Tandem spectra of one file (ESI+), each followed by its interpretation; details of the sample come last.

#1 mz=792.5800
mz=651.582; int=100.0; ann=C41H80O3P+ loss of C5H3NO4
mz=184.025; int=58.8
mz=650.610; int=13.4
mz=649.581; int=7.0
mz=607.616; int=6.7; ann=C44H79+ loss of C2H4NO7P
mz=184.877; int=2.5
ID: Tentative composition C46H83NO7P+. This scan alone may not settle the call. Estimated probability 0.70. RT 2351 s.

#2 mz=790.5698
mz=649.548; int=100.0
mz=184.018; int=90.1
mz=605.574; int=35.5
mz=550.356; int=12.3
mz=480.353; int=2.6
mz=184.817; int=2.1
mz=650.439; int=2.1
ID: Tentative composition C46H81NO7P+. RT 2385 s.

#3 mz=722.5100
mz=364.262; int=100.0; ann=C25H34NO+
mz=359.248; int=30.7
mz=704.531; int=14.9
mz=184.029; int=3.7
mz=581.518; int=2.0
ID: Tentative composition C41H73NO7P+. Estimated probability 0.52. RT 2392 s.

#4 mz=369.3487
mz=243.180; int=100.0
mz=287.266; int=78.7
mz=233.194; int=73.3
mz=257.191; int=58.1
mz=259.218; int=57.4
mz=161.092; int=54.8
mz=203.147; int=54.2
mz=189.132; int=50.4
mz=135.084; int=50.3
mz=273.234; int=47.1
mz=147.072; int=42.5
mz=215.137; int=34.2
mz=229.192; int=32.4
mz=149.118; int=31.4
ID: Tentative composition C27H45+. This scan alone may not settle the call. Some main peaks are unassigned, so the spectrum may be mixed. RT 2409 s.

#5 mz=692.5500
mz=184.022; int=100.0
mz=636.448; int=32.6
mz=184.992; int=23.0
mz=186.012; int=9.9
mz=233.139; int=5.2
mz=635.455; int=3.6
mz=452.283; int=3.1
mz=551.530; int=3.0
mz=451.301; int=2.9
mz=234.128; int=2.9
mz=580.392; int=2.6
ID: Tentative composition C38H79NO7P+. This scan alone may not settle the call. Some main peaks are unassigned, so the spectrum may be mixed. RT 2420 s.

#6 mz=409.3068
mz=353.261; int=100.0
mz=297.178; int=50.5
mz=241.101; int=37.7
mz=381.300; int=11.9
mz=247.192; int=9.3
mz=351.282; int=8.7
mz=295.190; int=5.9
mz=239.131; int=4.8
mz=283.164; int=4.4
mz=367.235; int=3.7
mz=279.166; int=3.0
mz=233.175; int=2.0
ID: Tentative composition C28H41O2+. This scan alone may not settle the call. Some main peaks are unassigned, so the spectrum may be mixed. RT 2447 s.

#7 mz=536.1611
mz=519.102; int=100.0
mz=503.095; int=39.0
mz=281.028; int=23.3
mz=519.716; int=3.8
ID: Reads as siloxane background ion. This scan alone may not settle the call. Estimated probability 0.93. RT 2454 s.

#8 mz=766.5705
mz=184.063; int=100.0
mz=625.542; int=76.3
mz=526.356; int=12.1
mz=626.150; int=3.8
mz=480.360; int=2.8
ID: Tentative composition C44H81NO7P+. Estimated probability 0.71. RT 2469 s.

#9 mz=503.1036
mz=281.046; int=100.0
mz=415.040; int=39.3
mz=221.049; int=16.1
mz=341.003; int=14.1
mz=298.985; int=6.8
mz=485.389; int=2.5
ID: Reads as siloxane background ion. Estimated probability 0.95. RT 2470 s.

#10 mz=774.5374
mz=390.273; int=100.0; ann=C20H41NO4P+
mz=385.279; int=33.5
mz=756.560; int=13.8
mz=633.577; int=4.6
mz=390.922; int=4.0
mz=184.039; int=2.5
ID: Tentative composition C45H77NO7P+. This scan alone may not settle the call. Estimated probability 0.53. RT 2505 s.

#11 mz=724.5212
mz=364.245; int=100.0; ann=C21H34NO4+
mz=361.262; int=32.4
mz=706.548; int=18.0
mz=390.266; int=5.6
mz=583.524; int=4.4
mz=365.253; int=3.9
ID: Composition C41H75NO7P+; not identified further. This scan alone may not settle the call. Estimated probability 0.94. RT 2513 s.

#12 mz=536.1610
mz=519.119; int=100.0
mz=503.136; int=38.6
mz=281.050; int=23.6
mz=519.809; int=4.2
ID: Reads as siloxane background ion. This scan alone may not settle the call. Estimated probability 0.93. RT 2516 s.

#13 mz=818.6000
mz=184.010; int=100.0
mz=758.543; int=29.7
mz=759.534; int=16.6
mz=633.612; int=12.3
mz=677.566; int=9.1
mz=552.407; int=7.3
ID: Tentative composition C48H85NO7P+. This scan alone may not settle the call. Some main peaks are unassigned, so the spectrum may be mixed. RT 2551 s.

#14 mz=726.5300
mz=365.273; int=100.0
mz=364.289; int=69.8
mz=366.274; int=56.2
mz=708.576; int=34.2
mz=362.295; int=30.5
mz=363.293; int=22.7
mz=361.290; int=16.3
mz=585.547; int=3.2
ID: Tentative composition C41H75NO7P+. The selected precursor is its M+2 isotope peak. RT 2555 s.

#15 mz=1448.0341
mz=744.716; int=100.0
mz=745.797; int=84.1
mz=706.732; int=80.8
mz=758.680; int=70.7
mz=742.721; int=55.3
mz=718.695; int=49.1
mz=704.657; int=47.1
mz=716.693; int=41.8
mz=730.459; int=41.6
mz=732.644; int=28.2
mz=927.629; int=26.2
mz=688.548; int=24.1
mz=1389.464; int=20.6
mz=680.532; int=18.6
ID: Composition C82H149N2O14P2+; not identified further. This ion alone may not settle the call. Some main peaks are unassigned, so the spectrum may be mixed. RT 2568 s.

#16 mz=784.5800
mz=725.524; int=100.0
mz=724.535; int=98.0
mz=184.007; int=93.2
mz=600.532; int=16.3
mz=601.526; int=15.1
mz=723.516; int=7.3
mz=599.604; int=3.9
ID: Tentative composition C44H83NO8P+. This scan alone may not settle the call. RT 2587 s.

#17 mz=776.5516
mz=390.263; int=100.0; ann=C23H36NO4+
mz=387.282; int=40.5
mz=758.565; int=13.4
mz=635.573; int=8.1; ann=C44H75O2+ loss of CH4NO5P
mz=391.296; int=2.2
ID: Composition C45H79NO7P+; not identified further. This scan alone may not settle the call. Estimated probability 0.91. RT 2597 s.

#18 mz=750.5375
mz=364.269; int=100.0
mz=390.262; int=54.8; ann=C23H36NO4+
mz=387.274; int=46.2; ann=C24H37NO3+•
mz=732.550; int=22.5
mz=361.255; int=13.6
mz=609.548; int=5.9
mz=266.252; int=2.6
mz=390.892; int=2.0
ID: Tentative composition C43H77NO7P+. Class: Glycerophospholipids. Estimated probability 0.78. RT 2604 s.

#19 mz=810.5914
mz=184.018; int=100.0
mz=750.555; int=73.2; ann=C44H79O7P+•
mz=751.556; int=39.6; ann=C44H80O7P+ loss of C2H5NO
mz=626.565; int=11.7
mz=625.538; int=6.2
mz=627.516; int=6.0
mz=749.566; int=5.7
mz=184.980; int=5.1
mz=793.430; int=2.5
ID: Tentative composition C46H85NO8P+. This scan alone may not settle the call. Estimated probability 0.74. RT 2607 s.

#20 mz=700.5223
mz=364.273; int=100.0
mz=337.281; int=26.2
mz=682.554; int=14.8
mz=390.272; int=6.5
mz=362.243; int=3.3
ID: Composition C39H75NO7P+; not identified further. This scan alone may not settle the call. Estimated probability 0.97. RT 2613 s.

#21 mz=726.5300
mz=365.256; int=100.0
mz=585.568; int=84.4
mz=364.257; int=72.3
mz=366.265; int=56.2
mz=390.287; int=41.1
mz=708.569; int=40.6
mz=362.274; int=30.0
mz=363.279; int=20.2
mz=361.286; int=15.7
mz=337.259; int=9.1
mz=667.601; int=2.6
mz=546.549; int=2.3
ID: Tentative composition C41H75NO7P+. The selected precursor is its M+2 isotope peak. Estimated probability 0.66. RT 2616 s.

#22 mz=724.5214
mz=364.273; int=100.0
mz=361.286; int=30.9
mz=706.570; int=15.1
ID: Tentative composition C41H75NO7P+. This scan alone may not settle the call. Estimated probability 0.78. RT 2637 s.

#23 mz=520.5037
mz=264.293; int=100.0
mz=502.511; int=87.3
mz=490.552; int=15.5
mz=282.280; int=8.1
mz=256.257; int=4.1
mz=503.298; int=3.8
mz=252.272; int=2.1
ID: Tentative composition C34H66NO2+. This scan alone may not settle the call. Some main peaks are unassigned, so the spectrum may be mixed. RT 2644 s.

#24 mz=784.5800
mz=184.006; int=100.0
mz=724.524; int=89.2; ann=C41H75NO7P+ loss of C3H8O
mz=725.513; int=59.6
mz=600.525; int=14.5
mz=601.512; int=8.7; ann=C39H69O4+ loss of C5H14NO4P
mz=723.522; int=6.8
mz=184.910; int=4.7
mz=599.527; int=3.7
ID: Likely formula C44H82NO8P ([M+H]+, ion C44H83NO8P+). Class: Glycerophospholipids. Estimated probability 0.87. RT 2649 s.

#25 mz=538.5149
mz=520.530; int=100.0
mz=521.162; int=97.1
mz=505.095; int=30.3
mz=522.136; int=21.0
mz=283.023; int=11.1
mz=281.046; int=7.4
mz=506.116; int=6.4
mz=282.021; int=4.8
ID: Tentative composition C34H68NO3+. This scan alone may not settle the call. Some main peaks are unassigned, so the spectrum may be mixed. RT 2653 s.

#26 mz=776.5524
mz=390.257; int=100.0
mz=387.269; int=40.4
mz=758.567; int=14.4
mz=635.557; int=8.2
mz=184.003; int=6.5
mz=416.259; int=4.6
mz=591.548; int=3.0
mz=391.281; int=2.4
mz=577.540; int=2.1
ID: Composition C45H79NO7P+; not identified further. This scan alone may not settle the call. RT 2660 s.

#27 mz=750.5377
mz=364.245; int=100.0; ann=C21H34NO4+
mz=390.281; int=80.2
mz=387.289; int=46.1; ann=C25H39O3+
mz=732.558; int=25.9
mz=361.266; int=19.6
mz=609.536; int=8.7
mz=266.251; int=2.9
mz=365.256; int=2.9
ID: Tentative composition C43H77NO7P+. Estimated probability 0.84. RT 2666 s.

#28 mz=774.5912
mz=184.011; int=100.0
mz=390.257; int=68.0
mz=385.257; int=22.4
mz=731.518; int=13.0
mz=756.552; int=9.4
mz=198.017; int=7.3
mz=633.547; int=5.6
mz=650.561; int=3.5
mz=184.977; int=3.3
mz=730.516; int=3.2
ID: Tentative composition C43H85NO8P+. This scan alone may not settle the call. RT 2668 s.

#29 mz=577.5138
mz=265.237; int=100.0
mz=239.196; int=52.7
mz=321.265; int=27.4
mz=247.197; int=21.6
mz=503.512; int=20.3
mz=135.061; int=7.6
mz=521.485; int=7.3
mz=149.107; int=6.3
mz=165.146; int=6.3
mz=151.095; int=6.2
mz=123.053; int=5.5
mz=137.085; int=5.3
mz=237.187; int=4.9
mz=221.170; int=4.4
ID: Composition C37H69O4+; not identified further. This scan alone may not settle the call. RT 2672 s.

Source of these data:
Sample origin: Homo sapiens
Acquired on: LTQ Orbitrap Velos
Preparation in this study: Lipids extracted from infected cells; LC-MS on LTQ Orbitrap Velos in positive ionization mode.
Sample metadata: material: cells; method: lipidomics, positive ionization, LTQ Orbitrap Velos; time: 0 h post-infection; strain: 2B4; treatment: icSARS-CoV infection; dose: MOI 5
Study: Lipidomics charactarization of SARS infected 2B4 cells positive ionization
